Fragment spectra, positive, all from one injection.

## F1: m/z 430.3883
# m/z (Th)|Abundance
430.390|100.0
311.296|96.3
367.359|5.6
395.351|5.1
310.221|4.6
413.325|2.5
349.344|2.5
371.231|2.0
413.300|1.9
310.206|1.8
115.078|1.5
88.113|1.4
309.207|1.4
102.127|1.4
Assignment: Formula candidates: C25H52NO4+, score 0.76. If C25H52NO4+: main product ions: 395.351 C25H47O3+, 367.359 C24H47O2+, 311.296 C20H39O2+. Eluted at 2.5 min.

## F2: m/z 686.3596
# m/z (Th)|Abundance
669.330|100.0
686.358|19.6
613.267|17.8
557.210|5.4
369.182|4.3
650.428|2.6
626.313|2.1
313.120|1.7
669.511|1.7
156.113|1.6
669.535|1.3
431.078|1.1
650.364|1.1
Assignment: Formula candidates: C43H48N3O5+, score 0.12; C36H52N3O10+, score 0.08. Eluted at 2.7 min.

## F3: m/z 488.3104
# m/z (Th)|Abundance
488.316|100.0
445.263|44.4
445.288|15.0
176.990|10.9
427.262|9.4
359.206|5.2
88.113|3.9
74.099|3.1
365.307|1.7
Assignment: Ion formula probably C23H48NNaO6P+. A better scan would help confirm this. Eluted at 2.9 min.

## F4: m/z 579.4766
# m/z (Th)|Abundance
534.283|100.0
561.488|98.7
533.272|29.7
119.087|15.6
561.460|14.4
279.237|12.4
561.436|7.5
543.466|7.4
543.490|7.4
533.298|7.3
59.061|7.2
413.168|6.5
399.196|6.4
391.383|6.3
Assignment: Fragments with one fitting formula: 119.087 C9H11+, 59.061 C2H7N2+. Eluted at 3.0 min.

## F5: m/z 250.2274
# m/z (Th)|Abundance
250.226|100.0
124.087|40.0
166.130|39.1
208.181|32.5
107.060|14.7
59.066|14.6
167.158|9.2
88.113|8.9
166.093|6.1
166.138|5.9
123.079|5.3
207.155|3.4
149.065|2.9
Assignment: Precursor loses C3H6 to 208.181. Fragments with one fitting formula: 107.060 C6H7N2+, 88.113 C5H14N+. Eluted at 3.0 min.

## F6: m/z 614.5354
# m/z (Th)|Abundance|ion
281.248|100.0|C18H33O2+
579.500|94.2|C36H67O5+ loss of H2O + NH3
597.510|66.5|C36H69O6+ loss of NH3
317.270|64.5|C18H37O4+
561.491|41.4|C36H65O4+ loss of 2 H2O + NH3
614.536|30.7|C36H72NO6+ precursor
299.258|29.9|C18H35O3+
263.239|24.9|C18H31O+
245.227|15.1|C18H29+
407.385|5.7|
171.101|5.5|
543.481|5.3|C36H63O3+ loss of H9NO3
429.229|5.0|
437.399|4.7|C28H53O3+
Assignment: Likely formula C36H68O6 ([M+NH4]+, ion C36H72NO6+). Confidence 0.89. Eluted at 3.1 min.

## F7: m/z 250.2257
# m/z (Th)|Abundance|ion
250.228|100.0|C15H28N3+ precursor
208.181|57.1|C12H22N3+ loss of C3H6
166.134|38.1|C9H16N3+ loss of C6H12
124.087|27.7|C6H10N3+
167.156|9.4|C10H19N2+ loss of C5H9N
204.139|5.9|
166.096|4.9|
125.108|4.9|C7H13N2+
215.129|4.8|
123.081|3.9|
84.080|3.9|C5H10N+
205.916|3.5|
166.064|3.5|
233.215|3.1|
Assignment: Likely formula C15H27N3 ([M+H]+, ion C15H28N3+). Confidence 0.71. Eluted at 3.5 min.

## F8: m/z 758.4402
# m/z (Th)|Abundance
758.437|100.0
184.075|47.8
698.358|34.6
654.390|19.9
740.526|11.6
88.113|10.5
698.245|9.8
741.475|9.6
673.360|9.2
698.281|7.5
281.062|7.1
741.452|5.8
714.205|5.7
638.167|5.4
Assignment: Fragments with one fitting formula: 88.113 C5H14N+. Formula candidates: C49H60NO6+, score 0.14. Eluted at 3.7 min.

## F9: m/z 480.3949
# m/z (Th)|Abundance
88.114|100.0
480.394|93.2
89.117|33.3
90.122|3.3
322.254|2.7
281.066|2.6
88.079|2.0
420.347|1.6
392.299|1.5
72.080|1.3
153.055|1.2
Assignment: Ion formula probably C29H52NO4+. The selected precursor is its M+2 isotope peak. Eluted at 4.0 min.

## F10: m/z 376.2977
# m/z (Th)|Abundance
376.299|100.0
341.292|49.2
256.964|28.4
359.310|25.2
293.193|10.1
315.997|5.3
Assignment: Composition C22H43KNO+; not identified further. This ion alone may not settle the call. Eluted at 4.5 min.

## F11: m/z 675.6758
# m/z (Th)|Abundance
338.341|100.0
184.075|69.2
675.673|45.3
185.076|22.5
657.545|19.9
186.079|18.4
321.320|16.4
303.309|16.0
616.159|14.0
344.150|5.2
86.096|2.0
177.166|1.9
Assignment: The ion at 338.341 would be the monomer if this is a proton-bound dimer. Formula candidates: C44H87N2O2+, score 0.57. Eluted at 4.5 min.

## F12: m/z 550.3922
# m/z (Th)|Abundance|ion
165.091|100.0|C10H13O2+
429.371|43.6|C29H49O2+
490.263|23.8|
487.446|16.4|
490.235|11.0|
137.096|3.9|
Assignment: Ion formula probably C32H56NO4S+. Class: Prenol lipids. Confidence 0.87. Eluted at 4.6 min.

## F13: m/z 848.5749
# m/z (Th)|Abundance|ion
848.573|100.0|C46H84NNaO9P+ precursor
830.575|13.8|C46H82NNaO8P+ loss of H2O
789.492|13.2|
184.073|7.7|
665.507|6.2|
788.461|3.9|
553.338|2.1|
789.538|1.7|C44H79NaO8P+ loss of C2H5NO
831.515|1.6|
698.515|1.3|
788.411|1.1|
771.523|1.1|
639.452|1.0|
608.458|1.0|
Assignment: A weak lead: PC 38:4;O, C46H84NO9P, [M+Na]+. This ion alone may not settle the call. Confidence 0.69. Eluted at 5.1 min.

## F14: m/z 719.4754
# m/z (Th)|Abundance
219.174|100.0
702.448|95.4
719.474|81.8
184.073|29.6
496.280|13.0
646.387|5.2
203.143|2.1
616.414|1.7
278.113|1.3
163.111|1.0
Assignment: Precursor loses NH3 to 702.448. Formula candidates: C42H63N4O6+, score 0.16; C40H68N2O7P+, score 0.10. Eluted at 5.2 min.

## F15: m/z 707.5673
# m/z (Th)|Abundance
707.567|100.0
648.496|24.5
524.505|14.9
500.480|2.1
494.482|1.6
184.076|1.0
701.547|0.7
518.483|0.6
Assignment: Precursor loses C3H9N to 648.496. Formula candidates: C38H80N2O7P+, score 0.11. Eluted at 5.2 min.

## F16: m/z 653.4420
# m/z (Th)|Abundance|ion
653.442|100.0|C40H61O7+ precursor
119.085|28.1|C9H11+
59.058|3.8|
636.433|1.8|
593.321|1.7|
262.984|1.7|
529.487|1.6|
Assignment: Ion formula probably C40H61O7+. This ion alone may not settle the call. Confidence 0.83. Eluted at 5.4 min.

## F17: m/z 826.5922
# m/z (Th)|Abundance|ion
808.583|100.0|C46H83NO8P+ loss of H2O
767.462|28.1|
643.470|27.7|C36H68O7P+
184.074|23.9|C5H15NO4P+
768.548|2.7|
621.494|2.4|
Assignment: A weak lead: PC 38:4;O, C46H84NO9P, [M+H]+. A better scan would help confirm this. Confidence 0.63. Eluted at 5.4 min.

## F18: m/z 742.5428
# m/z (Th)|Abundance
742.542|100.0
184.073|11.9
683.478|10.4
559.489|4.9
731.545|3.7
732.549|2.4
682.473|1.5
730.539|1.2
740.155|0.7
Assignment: Ion formula probably C41H77NO8P+. A better scan would help confirm this. Eluted at 5.5 min.

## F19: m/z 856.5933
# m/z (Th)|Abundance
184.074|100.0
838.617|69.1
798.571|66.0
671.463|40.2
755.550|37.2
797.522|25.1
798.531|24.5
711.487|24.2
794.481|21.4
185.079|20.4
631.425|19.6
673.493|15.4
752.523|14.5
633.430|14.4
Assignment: Precursor loses C3H9N to 797.522. Eluted at 5.5 min.

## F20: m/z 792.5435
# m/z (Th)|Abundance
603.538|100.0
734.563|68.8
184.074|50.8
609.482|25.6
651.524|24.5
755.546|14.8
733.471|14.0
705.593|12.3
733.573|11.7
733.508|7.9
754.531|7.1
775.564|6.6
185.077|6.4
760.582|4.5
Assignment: Precursor loses C3H9N to 733.471, C2H8NO4P to 651.524. Eluted at 6.0 min.

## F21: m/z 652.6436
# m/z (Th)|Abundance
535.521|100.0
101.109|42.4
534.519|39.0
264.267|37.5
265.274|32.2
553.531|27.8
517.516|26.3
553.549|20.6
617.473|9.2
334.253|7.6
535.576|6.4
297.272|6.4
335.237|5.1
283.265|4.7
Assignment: Ion formula probably C41H83N2O3+. The selected precursor is its M+1 isotope peak. Eluted at 7.1 min.

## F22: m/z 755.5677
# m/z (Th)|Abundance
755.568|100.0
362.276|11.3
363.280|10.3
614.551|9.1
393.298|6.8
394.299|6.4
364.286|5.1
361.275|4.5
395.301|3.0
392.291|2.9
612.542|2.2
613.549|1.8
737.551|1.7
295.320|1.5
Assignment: Precursor loses C2H8NO4P to 614.551. Formula candidates: C42H80N2O7P+, score 0.11. Eluted at 7.2 min.

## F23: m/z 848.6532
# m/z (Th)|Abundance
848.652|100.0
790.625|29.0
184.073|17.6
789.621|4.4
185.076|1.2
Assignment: Ion formula probably C48H92NNaO7P+. This ion alone may not settle the call. Confidence 0.51. Eluted at 7.2 min.

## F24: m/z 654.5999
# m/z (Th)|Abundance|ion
88.113|100.0|
637.312|38.5|
619.527|25.8|
59.065|13.2|
618.587|12.6|C40H76NO3+ loss of 2 H2O
581.256|10.2|
88.078|9.3|
594.384|8.3|
581.412|7.1|
637.578|6.4|C40H77O5+ loss of NH3
636.594|6.4|C40H78NO4+ loss of H2O
581.392|6.1|
100.105|5.9|
269.157|5.6|
Assignment: Ion formula probably C40H80NO5+. Confidence 0.72. Eluted at 7.5 min.

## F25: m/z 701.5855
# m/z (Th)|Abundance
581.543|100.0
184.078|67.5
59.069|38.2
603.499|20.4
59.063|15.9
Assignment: Ion formula probably C43H77N2O5+. This ion alone may not settle the call. Eluted at 7.6 min.

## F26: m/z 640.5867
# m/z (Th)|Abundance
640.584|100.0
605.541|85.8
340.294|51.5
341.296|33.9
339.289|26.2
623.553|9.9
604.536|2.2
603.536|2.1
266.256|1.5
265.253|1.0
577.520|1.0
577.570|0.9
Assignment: Composition C39H78NO5+; not identified further. Eluted at 8.0 min.

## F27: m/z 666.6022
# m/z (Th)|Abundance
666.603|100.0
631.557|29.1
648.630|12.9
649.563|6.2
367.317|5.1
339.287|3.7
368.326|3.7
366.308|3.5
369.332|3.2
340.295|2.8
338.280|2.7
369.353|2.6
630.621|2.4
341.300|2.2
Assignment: Composition C41H80NO5+; not identified further. A better scan would help confirm this. Eluted at 8.1 min.

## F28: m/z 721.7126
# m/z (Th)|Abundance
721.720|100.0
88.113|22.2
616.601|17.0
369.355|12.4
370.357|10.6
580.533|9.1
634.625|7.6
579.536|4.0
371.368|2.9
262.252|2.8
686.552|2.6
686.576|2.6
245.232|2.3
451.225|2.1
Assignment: Fragments with one fitting formula: 88.113 C5H14N+. Formula candidates: C46H93N2O3+, score 0.08. Eluted at 8.3 min.

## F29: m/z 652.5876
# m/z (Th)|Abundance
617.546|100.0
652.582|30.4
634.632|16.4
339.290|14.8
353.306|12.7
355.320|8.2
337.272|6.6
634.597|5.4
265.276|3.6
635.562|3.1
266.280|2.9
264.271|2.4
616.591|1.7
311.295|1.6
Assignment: Composition C40H78NO5+; not identified further. A better scan would help confirm this. Eluted at 8.3 min.

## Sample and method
Study design: Plasma untargeted metabolomics and lipidomics of scleroderma patients at low or high risk of pulmonary arterial hypertension (PAH) compared with healthy controls. High-risk patients underwent catheterization and were classed as normal, borderline or PAH. Blood was drawn at rest and at peak exercise.
Run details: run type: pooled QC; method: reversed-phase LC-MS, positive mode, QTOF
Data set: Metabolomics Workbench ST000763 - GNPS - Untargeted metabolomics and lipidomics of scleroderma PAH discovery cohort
